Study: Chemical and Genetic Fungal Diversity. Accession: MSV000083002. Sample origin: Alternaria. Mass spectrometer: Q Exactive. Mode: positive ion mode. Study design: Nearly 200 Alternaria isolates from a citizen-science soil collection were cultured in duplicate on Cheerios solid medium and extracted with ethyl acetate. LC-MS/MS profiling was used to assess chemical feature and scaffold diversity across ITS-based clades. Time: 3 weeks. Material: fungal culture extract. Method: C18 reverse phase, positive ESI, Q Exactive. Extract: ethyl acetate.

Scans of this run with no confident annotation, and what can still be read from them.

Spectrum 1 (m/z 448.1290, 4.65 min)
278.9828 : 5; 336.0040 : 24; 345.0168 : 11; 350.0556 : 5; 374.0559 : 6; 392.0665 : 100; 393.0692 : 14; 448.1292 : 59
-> Likely metal adduct ion.

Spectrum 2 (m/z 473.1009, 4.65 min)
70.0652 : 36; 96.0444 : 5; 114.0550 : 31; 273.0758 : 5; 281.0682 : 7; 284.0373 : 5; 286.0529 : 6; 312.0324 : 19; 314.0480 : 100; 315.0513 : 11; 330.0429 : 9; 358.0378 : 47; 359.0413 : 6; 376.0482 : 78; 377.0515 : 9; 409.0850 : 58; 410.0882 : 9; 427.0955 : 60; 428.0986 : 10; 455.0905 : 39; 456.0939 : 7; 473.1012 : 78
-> C22H21N2O8S+; most likely C22H20N2O8S as [M+H]+. No structure assigned.
Fragment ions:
- 473.1012: C22H21N2O8S+ precursor
- 455.0905: C22H19N2O7S+ loss of H2O
- 427.0955: C21H19N2O6S+ loss of CH2O2
- 409.0850: C21H17N2O5S+ loss of CH2O2 + H2O
- 376.0482: C17H14NO7S+ loss of C5H7NO
- 358.0378: C17H12NO6S+
- 330.0429: C16H12NO5S+
- 314.0480: C16H12NO4S+
- 312.0324: C16H10NO4S+
- 286.0529: C15H12NO3S+
- 284.0373: C15H10NO3S+
- 114.0550: C5H8NO2+
- 96.0444: C5H6NO+
- 70.0652: C4H8N+

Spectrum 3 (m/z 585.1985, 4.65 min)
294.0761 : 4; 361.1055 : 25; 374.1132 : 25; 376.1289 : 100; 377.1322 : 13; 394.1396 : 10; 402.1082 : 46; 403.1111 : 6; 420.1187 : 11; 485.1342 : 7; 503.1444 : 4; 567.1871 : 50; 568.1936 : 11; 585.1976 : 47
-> C31H29N4O8+; most likely C31H28N4O8 as [M+H]+. No structure assigned.
Fragment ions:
- 585.1976: C31H29N4O8+ precursor
- 568.1936: C31H28N4O7+•
- 567.1871: C31H27N4O7+ loss of H2O
- 503.1444: C27H23N2O8+ loss of C4H6N2
- 485.1342: C27H21N2O7+
- 420.1187: C22H18N3O6+
- 402.1082: C22H16N3O5+
- 394.1396: C21H20N3O5+
- 376.1289: C21H18N3O4+
- 374.1132: C21H16N3O4+
- 361.1055: C20H15N3O4+•
- 294.0761: C17H12NO4+

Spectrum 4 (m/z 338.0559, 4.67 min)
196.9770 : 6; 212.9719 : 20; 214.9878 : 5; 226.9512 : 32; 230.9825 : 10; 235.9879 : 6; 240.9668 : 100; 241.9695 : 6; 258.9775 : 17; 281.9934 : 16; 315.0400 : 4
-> Likely inorganic or metal-containing ion.

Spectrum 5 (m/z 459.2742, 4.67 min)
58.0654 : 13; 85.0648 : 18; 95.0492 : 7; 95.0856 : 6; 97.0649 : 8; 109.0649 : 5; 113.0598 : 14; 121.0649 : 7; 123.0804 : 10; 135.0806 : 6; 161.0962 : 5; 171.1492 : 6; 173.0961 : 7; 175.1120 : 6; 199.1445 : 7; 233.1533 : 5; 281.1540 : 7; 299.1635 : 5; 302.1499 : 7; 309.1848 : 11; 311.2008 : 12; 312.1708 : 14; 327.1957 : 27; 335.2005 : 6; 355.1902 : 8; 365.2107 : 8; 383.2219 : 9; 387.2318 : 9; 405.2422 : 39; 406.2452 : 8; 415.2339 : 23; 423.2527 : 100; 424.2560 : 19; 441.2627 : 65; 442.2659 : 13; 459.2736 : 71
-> C27H39O6+; most likely C27H38O6 as [M+H]+. No structure assigned. Class: Steroids and steroid derivatives.
Fragment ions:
- 459.2736: C27H39O6+ precursor
- 441.2627: C27H37O5+ loss of H2O
- 423.2527: C27H35O4+ loss of 2 H2O
- 405.2422: C27H33O3+ loss of 3 H2O
- 387.2318: C27H31O2+ loss of H8O4
- 383.2219: C24H31O4+ loss of C3H8O2
- 365.2107: C24H29O3+ loss of C3H10O3
- 355.1902: C22H27O4+
- 327.1957: C21H27O3+
- 311.2008: C21H27O2+
- 309.1848: C21H25O2+
- 299.1635: C19H23O3+
- 281.1540: C19H21O2+
- 233.1533: C15H21O2+
- 175.1120: C12H15O+
- 173.0961: C12H13O+
- 161.0962: C11H13O+
- 135.0806: C9H11O+
- 123.0804: C8H11O+
- 121.0649: C8H9O+
- 113.0598: C6H9O2+
- 109.0649: C7H9O+
- 97.0649: C6H9O+
- 95.0856: C7H11+
- 95.0492: C6H7O+
- 85.0648: C5H9O+

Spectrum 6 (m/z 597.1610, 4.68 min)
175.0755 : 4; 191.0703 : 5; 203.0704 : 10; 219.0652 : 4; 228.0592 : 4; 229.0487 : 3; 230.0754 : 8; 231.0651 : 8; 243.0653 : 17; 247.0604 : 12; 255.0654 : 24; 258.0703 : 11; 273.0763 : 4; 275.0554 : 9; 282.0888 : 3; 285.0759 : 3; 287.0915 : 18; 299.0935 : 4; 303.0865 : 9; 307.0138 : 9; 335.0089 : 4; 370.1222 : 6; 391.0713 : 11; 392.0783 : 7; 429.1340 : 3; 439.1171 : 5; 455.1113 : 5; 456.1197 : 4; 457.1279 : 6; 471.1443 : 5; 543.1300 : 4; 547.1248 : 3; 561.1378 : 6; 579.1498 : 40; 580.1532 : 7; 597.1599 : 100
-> C30H29O13+; most likely C30H28O13 as [M+H]+. No structure assigned. This scan alone may not settle the call.
Fragment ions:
- 597.1599: C30H29O13+ precursor
- 579.1498: C30H27O12+ loss of H2O
- 561.1378: C30H25O11+ loss of 2 H2O
- 547.1248: C29H23O11+ loss of CH6O2
- 543.1300: C30H23O10+ loss of 3 H2O
- 471.1443: C28H23O7+
- 457.1279: C27H21O7+
- 455.1113: C27H19O7+
- 439.1171: C27H19O6+
- 429.1340: C26H21O6+
- 303.0865: C16H15O6+
- 287.0915: C16H15O5+
- 285.0759: C16H13O5+
- 275.0554: C14H11O6+
- 273.0763: C15H13O5+
- 255.0654: C15H11O4+
- 247.0604: C13H11O5+
- 243.0653: C14H11O4+
- 231.0651: C13H11O4+
- 229.0487: C13H9O4+
- 219.0652: C12H11O4+
- 203.0704: C12H11O3+
- 191.0703: C11H11O3+
- 175.0755: C11H11O2+

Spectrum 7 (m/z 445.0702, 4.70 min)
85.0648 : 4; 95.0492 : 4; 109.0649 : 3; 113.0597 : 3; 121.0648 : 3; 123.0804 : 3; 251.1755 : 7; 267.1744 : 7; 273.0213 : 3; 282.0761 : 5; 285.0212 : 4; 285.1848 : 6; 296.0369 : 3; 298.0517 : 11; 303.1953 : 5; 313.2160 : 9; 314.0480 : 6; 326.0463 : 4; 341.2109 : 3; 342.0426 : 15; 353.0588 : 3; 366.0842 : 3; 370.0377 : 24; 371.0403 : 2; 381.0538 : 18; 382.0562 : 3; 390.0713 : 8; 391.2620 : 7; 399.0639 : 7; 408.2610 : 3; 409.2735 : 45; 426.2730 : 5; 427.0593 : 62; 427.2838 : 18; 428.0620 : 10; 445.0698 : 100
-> Tentative composition C20H17N2O8S+.
Fragment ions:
- 445.0698: C20H17N2O8S+ precursor
- 427.0593: C20H15N2O7S+ loss of H2O
- 399.0639: C19H15N2O6S+ loss of CH2O2
- 381.0538: C19H13N2O5S+ loss of CH2O2 + H2O
- 370.0377: C18H12NO6S+ loss of C2H5NO2
- 353.0588: C18H13N2O4S+ loss of C2H4O4
- 342.0426: C17H12NO5S+
- 314.0480: C16H12NO4S+
- 296.0369: C16H10NO3S+
- 285.0212: C15H9O4S+
- 282.0761: C16H12NO4+
- 273.0213: C14H9O4S+
- 123.0804: C8H11O+
- 121.0648: C8H9O+
- 113.0597: C6H9O2+
- 109.0649: C7H9O+
- 95.0492: C6H7O+
- 85.0648: C5H9O+

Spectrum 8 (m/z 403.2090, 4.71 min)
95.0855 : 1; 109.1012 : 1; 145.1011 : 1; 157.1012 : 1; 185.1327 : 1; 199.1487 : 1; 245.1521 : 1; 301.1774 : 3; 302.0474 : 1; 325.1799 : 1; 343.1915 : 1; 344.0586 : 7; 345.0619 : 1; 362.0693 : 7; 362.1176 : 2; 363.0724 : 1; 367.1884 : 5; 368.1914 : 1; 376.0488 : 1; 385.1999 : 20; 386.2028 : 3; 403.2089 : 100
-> C21H32NaO6+; most likely C21H32O6 as [M+Na]+. No structure assigned.
Fragment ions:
- 403.2089: C21H32NaO6+ precursor
- 385.1999: C21H30NaO5+ loss of H2O
- 343.1915: C21H27O4+ loss of H5NaO2
- 325.1799: C21H25O3+ loss of H7NaO3
- 301.1774: C17H26NaO3+
- 245.1521: C14H22NaO2+
- 199.1487: C15H19+
- 185.1327: C14H17+
- 157.1012: C12H13+
- 145.1011: C11H13+
- 109.1012: C8H13+
- 95.0855: C7H11+

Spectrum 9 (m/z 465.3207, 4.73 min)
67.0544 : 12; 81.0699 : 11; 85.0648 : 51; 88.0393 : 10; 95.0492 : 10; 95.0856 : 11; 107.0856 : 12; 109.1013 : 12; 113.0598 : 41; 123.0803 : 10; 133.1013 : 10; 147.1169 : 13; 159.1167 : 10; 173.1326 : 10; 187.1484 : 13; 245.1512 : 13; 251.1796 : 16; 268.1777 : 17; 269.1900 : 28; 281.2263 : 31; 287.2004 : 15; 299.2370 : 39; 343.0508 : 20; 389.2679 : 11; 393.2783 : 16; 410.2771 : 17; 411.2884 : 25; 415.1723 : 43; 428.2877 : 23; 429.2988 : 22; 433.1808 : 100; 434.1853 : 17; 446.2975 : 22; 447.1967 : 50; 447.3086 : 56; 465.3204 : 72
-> The ion is C27H45O6+. This scan alone may not settle the call.

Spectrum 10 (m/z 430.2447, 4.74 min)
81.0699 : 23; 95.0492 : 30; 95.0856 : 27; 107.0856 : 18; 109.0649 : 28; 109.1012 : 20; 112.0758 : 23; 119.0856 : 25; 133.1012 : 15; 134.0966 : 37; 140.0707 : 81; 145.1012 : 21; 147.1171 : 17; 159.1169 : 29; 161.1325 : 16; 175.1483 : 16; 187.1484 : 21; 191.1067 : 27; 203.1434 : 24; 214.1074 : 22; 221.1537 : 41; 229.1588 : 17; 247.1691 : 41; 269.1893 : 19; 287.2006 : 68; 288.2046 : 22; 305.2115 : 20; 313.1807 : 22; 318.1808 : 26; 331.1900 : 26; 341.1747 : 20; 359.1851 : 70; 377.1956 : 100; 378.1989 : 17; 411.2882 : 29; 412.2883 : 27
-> Tentative composition C21H36NO8+. This scan alone may not settle the call.
Fragment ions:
- 377.1956: C21H29O6+ loss of 2 H2O + NH3
- 359.1851: C21H27O5+ loss of H9NO3
- 341.1747: C21H25O4+ loss of H11NO4
- 331.1900: C20H27O4+ loss of CH9NO4
- 313.1807: C20H25O3+
- 305.2115: C19H29O3+
- 287.2006: C19H27O2+
- 269.1893: C19H25O+
- 247.1691: C16H23O2+
- 229.1588: C16H21O+
- 221.1537: C14H21O2+
- 214.1074: C10H16NO4+
- 203.1434: C14H19O+
- 191.1067: C12H15O2+
- 187.1484: C14H19+
- 175.1483: C13H19+
- 161.1325: C12H17+
- 159.1169: C12H15+
- 147.1171: C11H15+
- 145.1012: C11H13+
- 133.1012: C10H13+
- 119.0856: C9H11+
- 109.1012: C8H13+
- 109.0649: C7H9O+
- 107.0856: C8H11+
- 95.0856: C7H11+
- 95.0492: C6H7O+
- 81.0699: C6H9+

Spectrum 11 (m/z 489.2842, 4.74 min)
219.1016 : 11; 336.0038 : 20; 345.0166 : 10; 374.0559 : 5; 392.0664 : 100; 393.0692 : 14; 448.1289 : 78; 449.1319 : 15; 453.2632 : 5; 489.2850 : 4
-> Tentative composition C28H41O7+. This scan alone may not settle the call. Some main peaks are unassigned, so the spectrum may be mixed.

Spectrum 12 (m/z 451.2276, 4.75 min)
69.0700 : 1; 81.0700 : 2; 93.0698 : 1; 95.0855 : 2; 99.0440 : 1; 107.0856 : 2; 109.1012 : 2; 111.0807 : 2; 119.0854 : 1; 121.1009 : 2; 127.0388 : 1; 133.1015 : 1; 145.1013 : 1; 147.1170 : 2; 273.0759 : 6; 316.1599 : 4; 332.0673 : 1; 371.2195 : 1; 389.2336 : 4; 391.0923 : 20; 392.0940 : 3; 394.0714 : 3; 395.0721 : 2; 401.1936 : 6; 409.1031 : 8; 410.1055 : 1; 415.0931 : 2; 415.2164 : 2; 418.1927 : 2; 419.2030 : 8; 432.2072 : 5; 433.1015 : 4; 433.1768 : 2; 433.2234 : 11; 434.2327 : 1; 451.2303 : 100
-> By mass alone: 147.1170 C11H15+, 145.1013 C11H13+, 133.1015 C10H13+, 127.0388 C6H7O3+, 119.0854 C9H11+, 111.0807 C7H11O+, 109.1012 C8H13+, 107.0856 C8H11+, 99.0440 C5H7O2+, 95.0855 C7H11+, 93.0698 C7H9+, 81.0700 C6H9+, 69.0700 C5H9+.

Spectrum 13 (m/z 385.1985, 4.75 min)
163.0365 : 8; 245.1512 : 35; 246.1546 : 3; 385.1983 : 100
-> C21H30NaO5+; most likely C21H30O5 as [M+Na]+. No structure assigned.
Structure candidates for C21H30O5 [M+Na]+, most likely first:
- Talarolutin A, CC1CC(=O)C2=C(O1)OC1(C)CCC3C(C)(C)C(O)CC(=O)C3(C)C1C2: 6%
- CC1CC(=O)C2=C(O1)OC1(C)CCC3(O)C(C)(C)CCC(=O)C3(C)C1C2: 4%
- other: 90%
Fragment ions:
- 385.1983: C21H30NaO5+ precursor
- 245.1512: C14H22NaO2+
- 163.0365: C7H8NaO3+

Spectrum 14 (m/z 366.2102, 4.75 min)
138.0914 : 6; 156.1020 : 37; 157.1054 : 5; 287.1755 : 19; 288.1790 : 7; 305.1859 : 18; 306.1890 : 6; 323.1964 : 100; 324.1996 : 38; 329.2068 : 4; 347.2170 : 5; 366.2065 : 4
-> By mass alone: 156.1020 C8H14NO2+, 138.0914 C8H12NO+.

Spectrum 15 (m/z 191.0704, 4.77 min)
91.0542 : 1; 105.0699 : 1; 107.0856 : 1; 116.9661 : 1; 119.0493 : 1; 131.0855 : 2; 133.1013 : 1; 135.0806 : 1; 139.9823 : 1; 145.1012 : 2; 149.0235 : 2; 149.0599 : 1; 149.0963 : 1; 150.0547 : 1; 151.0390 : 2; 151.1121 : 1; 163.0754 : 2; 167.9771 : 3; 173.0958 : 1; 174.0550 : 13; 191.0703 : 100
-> The ion is C11H11O3+. This scan alone may not settle the call.
